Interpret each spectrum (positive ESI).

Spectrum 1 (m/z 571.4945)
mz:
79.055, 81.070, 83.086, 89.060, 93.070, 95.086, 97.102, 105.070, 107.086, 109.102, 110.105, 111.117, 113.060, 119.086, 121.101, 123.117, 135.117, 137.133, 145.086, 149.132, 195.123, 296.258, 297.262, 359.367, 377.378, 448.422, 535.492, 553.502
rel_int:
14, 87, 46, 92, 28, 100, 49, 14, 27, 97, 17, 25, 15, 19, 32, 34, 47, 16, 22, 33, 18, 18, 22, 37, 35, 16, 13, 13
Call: Ranked ion formulas (unconfirmed): C34H67O6+ 0.63. Top candidate: [M+H]+ of C34H66O6. Assuming C34H67O6+: main product ions: 377.378 C26H49O+, 195.123 C8H19O5+, 149.132 C11H17+, 145.086 C7H13O3+, 137.133 C10H17+, 135.117 C10H15+, 123.117 C9H15+, 121.101 C9H13+, 119.086 C9H11+, 113.060 C6H9O2+, 111.117 C8H15+, 109.102 C8H13+, 107.086 C8H11+, 105.070 C8H9+, 97.102 C7H13+, 95.086 C7H11+, 93.070 C7H9+, 83.086 C6H11+, 81.070 C6H9+, 79.055 C6H7+. Retention time: 12.9 min.

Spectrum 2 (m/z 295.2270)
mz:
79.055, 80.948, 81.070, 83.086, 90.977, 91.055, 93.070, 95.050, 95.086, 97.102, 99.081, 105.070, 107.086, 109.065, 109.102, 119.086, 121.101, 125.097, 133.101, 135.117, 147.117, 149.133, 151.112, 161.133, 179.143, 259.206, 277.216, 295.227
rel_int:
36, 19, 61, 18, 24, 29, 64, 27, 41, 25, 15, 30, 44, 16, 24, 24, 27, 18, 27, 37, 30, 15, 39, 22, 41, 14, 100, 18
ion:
C6H7+, -, C6H9+, C6H11+, -, C7H7+, C7H9+, C6H7O+, C7H11+, C7H13+, C6H11O+, C8H9+, C8H11+, C7H9O+, C8H13+, C9H11+, C9H13+, C8H13O+, C10H13+, C10H15+, C11H15+, C11H17+, C10H15O+, C12H17+, C12H19O+, C18H27O+, C18H29O2+, precursor
Call: Ion C18H31O3+, likely [M+H]+ of C18H30O3; structure open. Likely class: Fatty Acyls. Retention time: 13.5 min.

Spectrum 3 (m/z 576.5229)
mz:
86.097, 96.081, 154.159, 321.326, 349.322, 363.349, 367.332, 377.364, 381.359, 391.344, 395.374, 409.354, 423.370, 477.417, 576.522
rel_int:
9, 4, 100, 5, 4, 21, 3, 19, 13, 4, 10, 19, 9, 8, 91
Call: Low-mass fragments fit 154.159 C10H20N+, 86.097 C5H12N+. Retention time: 13.1 min.

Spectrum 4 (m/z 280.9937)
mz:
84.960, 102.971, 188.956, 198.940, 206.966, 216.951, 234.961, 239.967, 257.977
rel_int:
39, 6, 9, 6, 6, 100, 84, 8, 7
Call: Reads as inorganic or metal-containing ion. Retention time: 13.2 min.

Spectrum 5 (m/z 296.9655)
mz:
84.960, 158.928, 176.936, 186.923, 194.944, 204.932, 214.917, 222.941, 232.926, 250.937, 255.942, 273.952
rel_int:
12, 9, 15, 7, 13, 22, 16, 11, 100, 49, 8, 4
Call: Reads as inorganic or metal-containing ion. Retention time: 13.2 min.

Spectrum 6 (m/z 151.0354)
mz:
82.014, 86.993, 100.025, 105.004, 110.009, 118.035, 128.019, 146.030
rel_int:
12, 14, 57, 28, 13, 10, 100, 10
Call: Likely magnesium adduct ion: MgC5H7N2O2+. Retention time: 15.0 min.

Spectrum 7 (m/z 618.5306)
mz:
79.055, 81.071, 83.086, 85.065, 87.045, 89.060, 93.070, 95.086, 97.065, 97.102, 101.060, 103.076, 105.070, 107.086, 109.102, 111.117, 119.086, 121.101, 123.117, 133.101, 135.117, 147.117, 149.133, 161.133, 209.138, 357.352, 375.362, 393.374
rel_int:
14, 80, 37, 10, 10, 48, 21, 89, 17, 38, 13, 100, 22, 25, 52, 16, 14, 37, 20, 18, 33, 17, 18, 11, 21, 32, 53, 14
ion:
C6H7+, C6H9+, C6H11+, C5H9O+, C4H7O2+, -, C7H9+, C7H11+, C6H9O+, C7H13+, C5H9O2+, C5H11O2+, C8H9+, C8H11+, C8H13+, C8H15+, C9H11+, C9H13+, C9H15+, C10H13+, C10H15+, C11H15+, C11H17+, C12H17+, C9H21O5+, -, -, -
Call: Ion formula probably C35H72NO7+. Retention time: 12.9 min.

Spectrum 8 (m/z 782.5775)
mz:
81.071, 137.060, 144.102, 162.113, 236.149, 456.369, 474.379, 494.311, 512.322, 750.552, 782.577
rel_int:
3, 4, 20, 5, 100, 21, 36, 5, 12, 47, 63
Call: Mass differences fit CH4O to 750.552. Low-mass fragments fit 144.102 C7H14NO2+. Retention time: 12.9 min.

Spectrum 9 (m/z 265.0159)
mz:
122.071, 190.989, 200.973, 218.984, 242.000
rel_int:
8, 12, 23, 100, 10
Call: Reads as metal adduct ion. Retention time: 13.3 min.

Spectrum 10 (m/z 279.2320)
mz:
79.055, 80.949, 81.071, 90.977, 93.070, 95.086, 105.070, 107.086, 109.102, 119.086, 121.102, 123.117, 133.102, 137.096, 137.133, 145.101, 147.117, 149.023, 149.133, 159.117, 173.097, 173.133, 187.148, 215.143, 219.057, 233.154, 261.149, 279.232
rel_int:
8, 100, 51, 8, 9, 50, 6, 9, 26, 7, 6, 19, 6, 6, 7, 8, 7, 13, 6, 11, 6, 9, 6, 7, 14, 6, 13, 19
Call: Composition C18H31O2+; not identified further. Retention time: 15.0 min.

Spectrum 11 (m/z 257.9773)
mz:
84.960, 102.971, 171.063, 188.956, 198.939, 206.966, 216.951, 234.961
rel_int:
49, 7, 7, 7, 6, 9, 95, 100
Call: Reads as inorganic or metal-containing ion. Retention time: 13.5 min.

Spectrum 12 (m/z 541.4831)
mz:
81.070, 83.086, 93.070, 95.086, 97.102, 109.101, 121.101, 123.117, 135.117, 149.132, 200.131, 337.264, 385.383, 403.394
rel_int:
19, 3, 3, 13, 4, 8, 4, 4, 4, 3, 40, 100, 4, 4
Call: Low-mass fragments fit 109.101 C8H13+, 95.086 C7H11+, 81.070 C6H9+. Retention time: 13.0 min.

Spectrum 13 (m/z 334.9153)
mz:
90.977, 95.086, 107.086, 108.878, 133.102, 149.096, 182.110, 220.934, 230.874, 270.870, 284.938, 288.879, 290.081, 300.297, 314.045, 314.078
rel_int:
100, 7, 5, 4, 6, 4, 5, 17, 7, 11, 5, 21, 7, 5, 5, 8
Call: Reads as inorganic or metal-containing ion. Retention time: 13.3 min.

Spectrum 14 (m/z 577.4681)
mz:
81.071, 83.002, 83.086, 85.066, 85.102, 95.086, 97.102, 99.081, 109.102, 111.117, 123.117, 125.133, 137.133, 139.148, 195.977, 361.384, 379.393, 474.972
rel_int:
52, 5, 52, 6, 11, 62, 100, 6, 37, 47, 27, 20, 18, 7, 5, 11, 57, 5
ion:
C6H9+, -, C6H11+, C5H9O+, C6H13+, C7H11+, C7H13+, C6H11O+, C8H13+, C8H15+, C9H15+, C9H17+, C10H17+, C10H19+, -, -, -, -
Call: [M+H]+ of C32H64O8; probably CC(O)CCCCCCCCCCCCCCCCCCCCCC(O)CCOC1OC(CO)C(O)C(O)C1O or a near isomer. Likely class: Fatty Acyls. Retention time: 13.4 min.
Candidates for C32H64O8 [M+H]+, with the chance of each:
- CC(O)CCCCCCCCCCCCCCCCCCCCCC(O)CCOC1OC(CO)C(O)C(O)C1O, p=77%
- something else, p=23%

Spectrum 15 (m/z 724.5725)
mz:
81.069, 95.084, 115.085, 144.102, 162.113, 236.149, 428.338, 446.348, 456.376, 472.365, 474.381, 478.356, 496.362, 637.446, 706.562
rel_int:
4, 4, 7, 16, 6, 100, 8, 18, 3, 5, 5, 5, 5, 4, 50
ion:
-, -, -, -, C7H16NO3+, C10H22NO5+, C24H46NO5+, C24H48NO6+, -, C26H50NO6+, C26H52NO6+, -, -, -, C42H76NO7+
Call: Ion formula probably C42H78NO8+. Retention time: 13.1 min.

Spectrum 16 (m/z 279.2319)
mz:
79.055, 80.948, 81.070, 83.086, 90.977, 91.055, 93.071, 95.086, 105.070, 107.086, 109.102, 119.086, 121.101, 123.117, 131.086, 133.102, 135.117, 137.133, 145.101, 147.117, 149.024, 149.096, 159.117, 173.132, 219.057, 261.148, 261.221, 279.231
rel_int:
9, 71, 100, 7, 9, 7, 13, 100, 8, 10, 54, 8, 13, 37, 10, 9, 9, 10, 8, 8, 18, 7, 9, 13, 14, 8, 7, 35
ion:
C6H7+, -, C6H9+, C6H11+, -, C7H7+, C7H9+, C7H11+, C8H9+, C8H11+, C8H13+, C9H11+, C9H13+, C9H15+, C10H11+, C10H13+, C10H15+, C10H17+, C11H13+, C11H15+, -, C10H13O+, -, -, -, -, C18H29O+, precursor
Call: Probably FA 18:3, C18H30O2, as [M+H]+. Retention time: 14.1 min.

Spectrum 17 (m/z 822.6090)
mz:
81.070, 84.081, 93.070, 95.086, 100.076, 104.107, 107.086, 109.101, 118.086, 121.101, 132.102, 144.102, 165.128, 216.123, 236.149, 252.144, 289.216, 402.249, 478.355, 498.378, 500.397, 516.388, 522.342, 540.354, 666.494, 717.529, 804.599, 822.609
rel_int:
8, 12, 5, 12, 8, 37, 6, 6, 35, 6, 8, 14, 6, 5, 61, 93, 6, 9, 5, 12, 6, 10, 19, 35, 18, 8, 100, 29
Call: Mass differences fit H2O to 804.599. Low-mass fragments fit 165.128 C11H17O+, 144.102 C7H14NO2+, 132.102 C6H14NO2+, 121.101 C9H13+, 118.086 C5H12NO2+, 109.101 C8H13+, 107.086 C8H11+, 104.107 C5H14NO+, 100.076 C5H10NO+, 95.086 C7H11+, 84.081 C5H10N+, 81.070 C6H9+. Often a marker: 104.107 (choline); isomers are possible. Retention time: 13.0 min.

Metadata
Source given for the study: environmental samples
Mass spectrometer: Q Exactive
Preparation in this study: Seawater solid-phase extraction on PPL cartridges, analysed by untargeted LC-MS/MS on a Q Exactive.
Extract: PPL solid-phase extraction
Material: coastal sea water DOM
Data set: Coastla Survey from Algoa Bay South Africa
